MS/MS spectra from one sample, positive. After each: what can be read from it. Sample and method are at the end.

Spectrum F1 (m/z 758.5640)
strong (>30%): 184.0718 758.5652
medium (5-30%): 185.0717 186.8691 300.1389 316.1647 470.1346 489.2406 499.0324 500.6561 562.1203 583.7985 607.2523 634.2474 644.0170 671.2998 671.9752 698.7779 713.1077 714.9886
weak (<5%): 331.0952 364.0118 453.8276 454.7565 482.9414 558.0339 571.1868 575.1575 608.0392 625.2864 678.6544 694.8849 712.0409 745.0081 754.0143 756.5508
Tentative composition C42H81NO8P+. tR 4.1 min.
Peak assignments: m/z 758.5652 C42H81NO8P+ (precursor); m/z 184.0718 C5H15NO4P+

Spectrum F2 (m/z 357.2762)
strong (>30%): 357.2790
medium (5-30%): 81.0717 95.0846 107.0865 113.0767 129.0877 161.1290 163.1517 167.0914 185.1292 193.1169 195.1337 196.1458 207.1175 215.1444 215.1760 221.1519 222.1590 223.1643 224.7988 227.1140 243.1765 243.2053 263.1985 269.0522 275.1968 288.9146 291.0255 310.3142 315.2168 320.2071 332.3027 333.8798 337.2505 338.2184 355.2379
The ion is C24H37O2+. A better scan would help confirm this. tR 4.1 min.

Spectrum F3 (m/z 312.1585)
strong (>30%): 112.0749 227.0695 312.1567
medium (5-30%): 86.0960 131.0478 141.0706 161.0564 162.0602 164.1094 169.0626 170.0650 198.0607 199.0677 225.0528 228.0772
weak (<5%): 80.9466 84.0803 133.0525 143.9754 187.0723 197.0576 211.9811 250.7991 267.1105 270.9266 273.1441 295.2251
[M+H]+ of C19H21NO3; best candidate, uncertain: Piperettine, O=C(C=CC=CC=Cc1ccc2c(c1)OCO2)N1CCCCC1. A better scan would help confirm this. tR 4.2 min.
Peak assignments: m/z 312.1567 C19H22NO3+ (precursor); m/z 227.0695 C14H11O3+ (loss of C5H11N); m/z 225.0528 C14H9O3+ (loss of C5H13N); m/z 141.0706 C11H9+; m/z 131.0478 C9H7O+; m/z 112.0749 C6H10NO+; m/z 86.0960 C5H12N+
Structure candidates for C19H21NO3 [M+H]+, most likely first: Piperettine, O=C(C=CC=CC=Cc1ccc2c(c1)OCO2)N1CCCCC1 0.62; not listed 0.38

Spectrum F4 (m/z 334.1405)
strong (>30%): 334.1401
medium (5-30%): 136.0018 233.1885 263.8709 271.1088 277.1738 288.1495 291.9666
The ion is C19H21NNaO3+. This ion alone may not settle the call. tR 4.2 min.

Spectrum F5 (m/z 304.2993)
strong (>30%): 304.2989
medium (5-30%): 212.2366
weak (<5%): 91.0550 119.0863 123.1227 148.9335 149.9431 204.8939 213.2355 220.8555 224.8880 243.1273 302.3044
[M]+ of C21H38N; probably Benzododecinium, CCCCCCCCCCCC[N+](C)(C)Cc1ccccc1 or a near isomer. Likely class: Benzene and substituted derivatives. A better scan would help confirm this. tR 4.3 min.
Peak assignments: m/z 304.2989 C21H38N+ (precursor); m/z 212.2366 C14H30N+ (loss of C7H8); m/z 119.0863 C9H11+; m/z 91.0550 C7H7+
Structure candidates for C21H38N [M]+, most likely first: Benzododecinium, CCCCCCCCCCCC[N+](C)(C)Cc1ccccc1 0.35; benzyl-decyl-diethylazanium, CCCCCCCCCC[N+](CC)(CC)Cc1ccccc1 0.05; not listed 0.60

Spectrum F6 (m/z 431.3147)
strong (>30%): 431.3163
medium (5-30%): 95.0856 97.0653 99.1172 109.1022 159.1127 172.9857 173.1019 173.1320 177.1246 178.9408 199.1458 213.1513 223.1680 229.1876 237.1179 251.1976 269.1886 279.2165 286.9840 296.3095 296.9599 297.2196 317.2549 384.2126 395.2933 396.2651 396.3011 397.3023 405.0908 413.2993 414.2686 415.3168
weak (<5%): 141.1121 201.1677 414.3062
The ion is C27H43O4+. tR 4.4 min.

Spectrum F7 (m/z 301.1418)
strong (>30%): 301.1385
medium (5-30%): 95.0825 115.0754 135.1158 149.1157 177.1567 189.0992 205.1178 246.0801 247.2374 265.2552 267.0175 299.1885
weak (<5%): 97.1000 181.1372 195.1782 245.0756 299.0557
Tentative composition C16H22NaO4+. A better scan would help confirm this. tR 4.7 min.

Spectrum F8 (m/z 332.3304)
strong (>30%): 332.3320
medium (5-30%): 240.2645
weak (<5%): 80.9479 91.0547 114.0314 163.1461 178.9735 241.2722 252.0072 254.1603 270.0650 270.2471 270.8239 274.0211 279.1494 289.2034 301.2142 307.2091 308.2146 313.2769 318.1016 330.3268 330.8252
Tentative composition C23H42N+. tR 4.7 min.

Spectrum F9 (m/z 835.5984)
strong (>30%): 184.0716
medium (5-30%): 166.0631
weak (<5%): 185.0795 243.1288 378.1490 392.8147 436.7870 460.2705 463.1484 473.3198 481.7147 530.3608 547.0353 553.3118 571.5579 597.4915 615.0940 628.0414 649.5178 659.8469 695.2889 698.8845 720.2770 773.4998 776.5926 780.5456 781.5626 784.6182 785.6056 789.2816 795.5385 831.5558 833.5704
Tentative composition C47H84N2O8P+. tR 4.9 min.
Peak assignments: m/z 184.0716 C5H15NO4P+; m/z 166.0631 C5H13NO3P+

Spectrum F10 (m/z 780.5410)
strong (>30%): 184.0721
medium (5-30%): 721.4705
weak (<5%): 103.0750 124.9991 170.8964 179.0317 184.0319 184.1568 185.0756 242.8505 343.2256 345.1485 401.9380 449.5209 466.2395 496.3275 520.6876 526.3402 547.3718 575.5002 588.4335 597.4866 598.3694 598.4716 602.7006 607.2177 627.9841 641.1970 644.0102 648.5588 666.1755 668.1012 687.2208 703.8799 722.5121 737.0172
A weak lead: PS 34:0;O, C40H78NO11P, [M+H]+. tR 4.9 min.
Peak assignments: m/z 721.4705 C37H70O11P+ (loss of C3H9N); m/z 184.0721 C5H15NO4P+

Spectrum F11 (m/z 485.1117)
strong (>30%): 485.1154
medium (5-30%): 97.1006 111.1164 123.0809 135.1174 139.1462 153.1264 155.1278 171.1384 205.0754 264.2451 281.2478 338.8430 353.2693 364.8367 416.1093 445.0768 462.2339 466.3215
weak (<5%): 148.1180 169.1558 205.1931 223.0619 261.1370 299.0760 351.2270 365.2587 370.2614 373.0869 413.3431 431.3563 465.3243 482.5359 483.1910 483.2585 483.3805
Tentative composition C23H21F3N2NaO3S+. This ion alone may not settle the call. tR 5.1 min.

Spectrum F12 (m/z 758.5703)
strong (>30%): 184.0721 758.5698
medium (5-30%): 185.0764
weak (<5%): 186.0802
A weak lead: PC 34:2, C42H80NO8P, [M+H]+. tR 5.1 min.
Peak assignments: m/z 758.5698 C42H81NO8P+ (precursor); m/z 184.0721 C5H15NO4P+

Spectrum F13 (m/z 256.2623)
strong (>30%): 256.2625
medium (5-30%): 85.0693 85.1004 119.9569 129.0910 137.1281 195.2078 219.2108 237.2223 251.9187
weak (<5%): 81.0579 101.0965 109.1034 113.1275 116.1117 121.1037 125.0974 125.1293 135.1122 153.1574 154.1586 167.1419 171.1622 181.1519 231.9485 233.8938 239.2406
Tentative composition C16H34NO+. A better scan would help confirm this. tR 5.2 min.

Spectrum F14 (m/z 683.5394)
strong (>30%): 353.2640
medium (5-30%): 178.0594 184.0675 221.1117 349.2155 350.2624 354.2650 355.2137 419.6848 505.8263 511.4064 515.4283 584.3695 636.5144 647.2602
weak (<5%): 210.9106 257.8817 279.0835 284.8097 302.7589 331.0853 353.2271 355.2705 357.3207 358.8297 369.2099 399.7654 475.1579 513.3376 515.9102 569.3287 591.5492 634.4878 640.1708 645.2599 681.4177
Tentative composition C38H76NaO8+. A better scan would help confirm this. tR 5.2 min.
Peak assignments: m/z 515.4283 C30H59O6+; m/z 353.2640 C19H38NaO4+

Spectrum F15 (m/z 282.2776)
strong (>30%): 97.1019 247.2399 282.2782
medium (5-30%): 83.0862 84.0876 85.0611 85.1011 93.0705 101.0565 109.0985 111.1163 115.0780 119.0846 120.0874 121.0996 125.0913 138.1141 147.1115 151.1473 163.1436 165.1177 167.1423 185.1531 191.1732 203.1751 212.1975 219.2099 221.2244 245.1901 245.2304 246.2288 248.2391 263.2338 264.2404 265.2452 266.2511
Tentative composition C18H36NO+. tR 5.2 min.
Peak assignments: m/z 282.2782 C18H36NO+ (precursor); m/z 266.2511 C17H32NO+ (loss of CH4); m/z 248.2391 C17H30N+ (loss of CH6O); m/z 247.2399 C18H31+ (loss of H2O + NH3); m/z 221.2244 C16H29+ (loss of C2H7NO); m/z 219.2099 C16H27+ (loss of C2H9NO); m/z 167.1423 C11H19O+; m/z 151.1473 C11H19+; m/z 121.0996 C9H13+; m/z 119.0846 C9H11+; m/z 111.1163 C8H15+; m/z 97.1019 C7H13+; m/z 93.0705 C7H9+; m/z 85.1011 C6H13+; m/z 83.0862 C6H11+

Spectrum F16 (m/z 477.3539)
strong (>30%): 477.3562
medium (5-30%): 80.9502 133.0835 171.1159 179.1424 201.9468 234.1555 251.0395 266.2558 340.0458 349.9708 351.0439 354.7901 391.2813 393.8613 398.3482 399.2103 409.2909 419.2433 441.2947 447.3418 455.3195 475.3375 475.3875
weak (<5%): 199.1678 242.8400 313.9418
Tentative composition C29H49O5+. A better scan would help confirm this. tR 5.3 min.

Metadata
Organism or sample type: Homo sapiens
Acquired on: maXis
Study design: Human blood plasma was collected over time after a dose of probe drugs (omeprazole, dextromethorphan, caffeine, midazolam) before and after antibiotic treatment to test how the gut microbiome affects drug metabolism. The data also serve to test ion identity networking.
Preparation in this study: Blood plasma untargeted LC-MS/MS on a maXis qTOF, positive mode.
Sample: method: LC-MS/MS positive mode maXis; material: blood plasma; time: 060 min after dosing; clinical group: before antibiotics; treatment: probe drugs (omeprazole, dextromethorphan, caffeine, midazolam)
Title: INN - Drug Metabolism Blood
Keywords: blood, human, mass spectrometry, metabolomics, untargeted, drug metabolism
Repository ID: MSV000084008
